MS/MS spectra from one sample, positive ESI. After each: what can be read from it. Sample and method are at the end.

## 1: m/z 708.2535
57.0342	89	C3H5O+
69.0341	85	C4H5O+
73.0292	262	C3H5O2+
85.0291	156	C4H5O2+
97.0291	466	C5H5O2+
115.0396	316	C5H7O3+
126.0554	210	C6H8NO2+
133.0503	135	C5H9O4+
138.0554	147	C7H8NO2+
139.0396	153	C7H7O3+
168.0661	508	C8H10NO3+
186.0768	140	C8H12NO4+
204.0873	559	C8H14NO5+
211.0608	104	C10H11O5+
258.0981	83	C11H16NO6+
276.1089	278	C11H18NO7+
294.1194	999	C11H20NO8+
312.1309	139	C11H22NO9+
365.1057	331	C24H15NO3+•
366.1078	257
426.1630	229	C16H28NO12+
558.2039	92	C21H36NO16+
Annotation: Tentative composition C26H46NO21+. Elutes at 1.5 min.

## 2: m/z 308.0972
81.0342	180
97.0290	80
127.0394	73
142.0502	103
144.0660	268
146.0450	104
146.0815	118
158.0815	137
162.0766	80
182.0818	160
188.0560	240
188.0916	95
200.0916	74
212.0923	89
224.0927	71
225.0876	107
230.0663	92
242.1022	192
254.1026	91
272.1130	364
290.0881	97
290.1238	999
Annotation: Tentative composition C11H18NO9+. Another ion of the same compound would help confirm this. Elutes at 1.5 min.

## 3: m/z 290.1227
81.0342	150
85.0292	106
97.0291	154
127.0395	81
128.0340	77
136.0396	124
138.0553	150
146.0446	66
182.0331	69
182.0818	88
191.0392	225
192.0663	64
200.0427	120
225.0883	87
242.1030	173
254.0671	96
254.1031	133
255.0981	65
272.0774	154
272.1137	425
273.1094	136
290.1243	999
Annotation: Precursor loses H2O to 272.1137, 2 H2O to 254.1031. Small ions: 138.0553 C7H8NO2+, 127.0395 C6H7O3+, 97.0291 C5H5O2+, 85.0292 C4H5O2+, 81.0342 C5H5O+. No confident formula. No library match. Elutes at 1.5 min.

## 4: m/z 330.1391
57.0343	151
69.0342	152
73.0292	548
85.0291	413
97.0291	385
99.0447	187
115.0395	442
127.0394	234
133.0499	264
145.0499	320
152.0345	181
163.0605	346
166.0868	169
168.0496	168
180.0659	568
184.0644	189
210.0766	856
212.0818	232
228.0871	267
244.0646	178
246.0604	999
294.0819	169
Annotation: Small ions: 152.0345 C7H6NO3+, 145.0499 C6H9O4+, 133.0499 C5H9O4+, 127.0394 C6H7O3+, 115.0395 C5H7O3+, 99.0447 C5H7O2+, 97.0291 C5H5O2+, 85.0291 C4H5O2+, 73.0292 C3H5O2+, 69.0342 C4H5O+. No confident formula. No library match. Elutes at 1.5 min.

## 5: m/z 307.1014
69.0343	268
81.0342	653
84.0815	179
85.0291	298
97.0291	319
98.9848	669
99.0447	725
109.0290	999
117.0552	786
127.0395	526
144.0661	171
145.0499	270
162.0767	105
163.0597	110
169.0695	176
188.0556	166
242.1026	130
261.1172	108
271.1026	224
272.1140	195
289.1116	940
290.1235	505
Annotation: Precursor loses C6H10O5 to 145.0499, C6H12O6 to 127.0395. Small ions: 162.0767 C6H12NO4+, 145.0499 C6H9O4+, 144.0661 C6H10NO3+, 127.0395 C6H7O3+, 117.0552 C5H9O3+, 109.0290 C6H5O2+, 99.0447 C5H7O2+, 97.0291 C5H5O2+, 85.0291 C4H5O2+, 84.0815 C5H10N+, 81.0342 C5H5O+, 69.0343 C4H5O+. Possible markers: 84.0815 (lysine or pipecolate immonium). No confident formula. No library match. Elutes at 1.5 min.

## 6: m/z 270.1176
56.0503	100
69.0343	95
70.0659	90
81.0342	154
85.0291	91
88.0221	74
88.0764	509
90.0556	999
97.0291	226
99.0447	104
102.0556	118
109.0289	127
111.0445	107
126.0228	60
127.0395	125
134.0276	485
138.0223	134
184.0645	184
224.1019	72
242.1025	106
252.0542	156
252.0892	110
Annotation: Precursor loses C6H12O6 to 90.0556. Small ions: 127.0395 C6H7O3+, 111.0445 C6H7O2+, 109.0289 C6H5O2+, 102.0556 C4H8NO2+, 99.0447 C5H7O2+, 97.0291 C5H5O2+, 90.0556 C3H8NO2+, 88.0764 C4H10NO+, 85.0291 C4H5O2+, 81.0342 C5H5O+, 70.0659 C4H8N+, 69.0343 C4H5O+. No confident formula. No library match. Elutes at 1.5 min.

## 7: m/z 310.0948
69.0343	163	C4H5O+
74.0244	168	C2H4NO2+
75.0270	125	C3H7S+
81.0342	124	C5H5O+
99.0446	268	C5H7O2+
130.0502	118	C5H8NO3+
136.0762	133	C8H10NO+
148.0608	124	C5H10NO4+
149.0271	290	C5H9O3S+
152.0345	292	C7H6NO3+
164.0710	189	C9H10NO2+
166.0537	339	C5H12NO3S+
166.0865	230	C9H12NO2+
180.0659	957	C9H10NO3+
182.0455	118	C8H8NO4+
184.0973	130	C9H14NO3+
210.0765	920	C10H12NO4+
226.0508	127
228.0871	354	C10H14NO5+ (CH6O2S lost)
244.0644	999	C10H14NO4S+ (CH6O3 lost)
274.0920	132
292.1019	157
Annotation: Tentative composition C11H20NO7S+. Another ion of the same compound would help confirm this. Elutes at 1.5 min.

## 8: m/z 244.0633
81.0342	59	C5H5O+
96.0450	49	C5H6NO+
105.0374	51	C4H9OS+
108.0449	40	C6H6NO+
131.0165	75	C5H7O2S+
134.0604	158	C8H8NO+
136.0760	190	C8H10NO+
149.0270	134	C5H9O3S+ (C5H5NO lost)
150.0553	59	C8H8NO2+ (C2H6O2S lost)
152.0344	347	C7H6NO3+ (C3H8OS lost)
180.0658	999	C9H10NO3+ (CH4OS lost)
244.0627	54	C10H14NO4S+ precursor
Annotation: C10H14NO4S+; most likely C10H13NO4S as [M+H]+. No structure assigned. Elutes at 1.5 min.

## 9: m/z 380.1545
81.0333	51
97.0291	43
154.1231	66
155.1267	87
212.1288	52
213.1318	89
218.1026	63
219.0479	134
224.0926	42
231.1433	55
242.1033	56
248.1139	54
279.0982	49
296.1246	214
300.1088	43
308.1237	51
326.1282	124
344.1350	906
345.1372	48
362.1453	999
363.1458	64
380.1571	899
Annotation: Precursor loses H2O to 362.1453, 2 H2O to 344.1350. Small ions: 154.1231 C9H16NO+. No confident formula. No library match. Elutes at 1.5 min.

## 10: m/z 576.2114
73.0291	180	C3H5O2+
85.0291	162	C4H5O2+
90.0557	78	C3H8NO2+
97.0290	191	C5H5O2+
115.0394	160	C5H7O3+
133.0499	79	C5H9O4+
162.0764	88	C6H12NO4+
168.0659	273	C8H10NO3+
216.0869	401	C9H14NO5+
234.0977	764	C9H16NO6+
258.0974	102	C11H16NO6+
276.1085	531	C11H18NO7+
294.1193	999	C11H20NO8+
312.1310	130	C11H22NO9+
359.0052	210
390.1401	75
396.1506	138	C15H26NO11+
408.1505	224	C16H26NO11+
426.1612	205	C16H28NO12+
540.1917	97
558.2036	177	C21H36NO16+ (H2O lost)
576.2122	157	C21H38NO17+ precursor
Annotation: C21H38NO17+; most likely C21H37NO17 as [M+H]+. No structure assigned. Likely class: Organooxygen compounds. Elutes at 1.5 min.

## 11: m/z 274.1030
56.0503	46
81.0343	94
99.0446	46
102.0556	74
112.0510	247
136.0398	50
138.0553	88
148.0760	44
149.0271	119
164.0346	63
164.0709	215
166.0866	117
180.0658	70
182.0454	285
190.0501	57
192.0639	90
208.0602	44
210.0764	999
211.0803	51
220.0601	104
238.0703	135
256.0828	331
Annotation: Precursor loses C6H10O5 to 112.0510. Small ions: 138.0553 C7H8NO2+, 112.0510 C4H6N3O+, 102.0556 C4H8NO2+, 81.0343 C5H5O+. No confident formula. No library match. Elutes at 1.5 min.

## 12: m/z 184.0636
104.1076	611	C5H14NO+ choline
184.0642	999	C5H14NO4S+ precursor
Annotation: Likely choline sulfate, C[N+](C)(C)CCOS(=O)(=O)[O-] (C5H13NO4S, [M+H]+). Likely class: Organic sulfuric acids and derivatives. Elutes at 1.5 min.
Candidates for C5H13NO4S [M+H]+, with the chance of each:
  0.80 choline sulfate, C[N+](C)(C)CCOS(=O)(=O)[O-]
  0.20 none of these

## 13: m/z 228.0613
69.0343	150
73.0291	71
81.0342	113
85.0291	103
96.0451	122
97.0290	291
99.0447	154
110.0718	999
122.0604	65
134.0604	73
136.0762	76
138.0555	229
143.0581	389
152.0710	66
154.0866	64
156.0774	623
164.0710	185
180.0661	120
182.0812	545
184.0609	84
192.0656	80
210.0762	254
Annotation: Small ions: 156.0774 C6H10N3O2+, 110.0718 C5H8N3+, 99.0447 C5H7O2+, 97.0290 C5H5O2+, 96.0451 C5H6NO+, 85.0291 C4H5O2+, 73.0291 C3H5O2+, 69.0343 C4H5O+. Possible markers: 110.0718 (histidine immonium). No confident formula. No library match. Elutes at 1.5 min.

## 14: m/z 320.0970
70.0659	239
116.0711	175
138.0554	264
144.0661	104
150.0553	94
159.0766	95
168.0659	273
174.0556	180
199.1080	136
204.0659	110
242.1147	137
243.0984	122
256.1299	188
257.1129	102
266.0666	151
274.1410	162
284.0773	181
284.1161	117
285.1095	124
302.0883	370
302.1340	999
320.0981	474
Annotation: Precursor loses H2O to 302.0883, 2 H2O to 284.0773, 3 H2O to 266.0666, C6H8O6 to 144.0661. Small ions: 168.0659 C8H10NO3+, 159.0766 C6H11N2O3+, 144.0661 C6H10NO3+, 138.0554 C7H8NO2+, 116.0711 C5H10NO2+, 70.0659 C4H8N+. Possible markers: 70.0659 (proline immonium). No confident formula. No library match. Elutes at 1.5 min.

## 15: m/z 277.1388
69.0342	113	C4H5O+
88.0399	237	C3H6NO2+
97.0289	443	C5H5O2+
116.0346	121	C4H6NO3+
127.0393	260	C6H7O3+
128.0345	178	C5H6NO3+
128.0708	144	C6H10NO2+
134.0450	609	C4H8NO4+
143.0579	317
146.0450	398	C5H8NO4+
161.0686	135
166.0501	139	C8H8NO3+
194.0450	326
200.0555	130	C8H10NO5+ (C3H11NO lost)
212.0556	699
214.0713	137	C9H12NO5+ (C2H9NO lost)
232.0818	237	C9H14NO6+ (C2H7N lost)
242.0658	115
259.1289	131
260.0770	999
260.1117	126
277.1400	141	C11H21N2O6+ precursor
Annotation: Tentative composition C11H21N2O6+. Another ion of the same compound would help confirm this. Elutes at 1.6 min.

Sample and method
Source given for the study: cereal vinegar sediment (food)
MS platform: Q Exactive HF-X
Sample metadata: material: cereal vinegar sediment; method: positive mode, HSS T3, Q Exactive HF-X; extract: 80% methanol
Data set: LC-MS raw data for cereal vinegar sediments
Keywords: cereal vinegar sediment, LC-MS
Accession: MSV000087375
